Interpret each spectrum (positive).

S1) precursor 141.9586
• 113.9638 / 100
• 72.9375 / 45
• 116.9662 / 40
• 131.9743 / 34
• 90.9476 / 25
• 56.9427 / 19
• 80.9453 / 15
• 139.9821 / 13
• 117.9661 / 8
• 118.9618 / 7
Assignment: Reads as inorganic or metal-containing ion. (p = 0.80). Retention 1.4 min.

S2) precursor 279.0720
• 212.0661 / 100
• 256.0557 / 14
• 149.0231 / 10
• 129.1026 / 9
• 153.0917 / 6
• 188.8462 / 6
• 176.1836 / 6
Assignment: Fragments with one fitting formula: 149.0231 C8H5O3+. No formula scored well. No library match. Retention 2.0 min.

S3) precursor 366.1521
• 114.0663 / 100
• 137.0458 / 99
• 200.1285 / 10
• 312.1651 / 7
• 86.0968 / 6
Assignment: Fragments with one fitting formula: 137.0458 C5H5N4O+, 114.0663 C4H8N3O+, 86.0968 C5H12N+. Ranked ion formulas (unconfirmed): C14H20N7O5+ 0.16. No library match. Retention 0.4 min.

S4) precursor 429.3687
• 84.0810 / 100 C5H10N+
• 411.3580 / 32 C24H47N2O3+ loss of H2O
• 130.0865 / 11 C6H12NO2+
• 412.3610 / 7
• 348.3289 / 7
• 140.1757 / 5
• 180.8436 / 5
• 108.9637 / 5
Assignment: [M+H]+ of C24H48N2O4; a weak lead is 6-amino-2-(12-hydroxyoctadecanoylamino)hexanoic acid, CCCCCCC(O)CCCCCCCCCCC(=O)NC(CCCCN)C(=O)O or something close to it. (p = 0.52). Retention 5.2 min.
Structure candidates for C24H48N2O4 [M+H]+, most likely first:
- 6-amino-2-(12-hydroxyoctadecanoylamino)hexanoic acid, CCCCCCC(O)CCCCCCCCCCC(=O)NC(CCCCN)C(=O)O 25%
- CCCCCCC(O)CCCCCCCCCCC(=O)NCCCCC(N)C(=O)O (in silico) 3%
- something else 72%

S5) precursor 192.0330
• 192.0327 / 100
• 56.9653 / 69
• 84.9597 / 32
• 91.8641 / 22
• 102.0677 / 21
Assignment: Reads as inorganic or metal-containing ion. (p = 0.65). Retention 1.4 min.

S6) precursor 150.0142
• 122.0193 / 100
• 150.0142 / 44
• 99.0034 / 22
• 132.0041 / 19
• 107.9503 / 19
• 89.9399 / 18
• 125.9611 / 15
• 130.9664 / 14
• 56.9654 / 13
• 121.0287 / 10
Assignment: Mass differences fit H2O to 132.0041, CO to 122.0193. No formula scored well. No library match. Retention 1.7 min.

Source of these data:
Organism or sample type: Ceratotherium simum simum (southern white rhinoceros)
MS platform: Q Exactive
Extract: methanol-water (1:1)
Latitude and longitude as deposited: 32.88 N, 117.23 W
Material: feces
Sex: female
Health: healthy
Setting: zoo
Method: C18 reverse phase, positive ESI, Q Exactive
Dataset: SD Zoo - Rhino fecal samples 2019
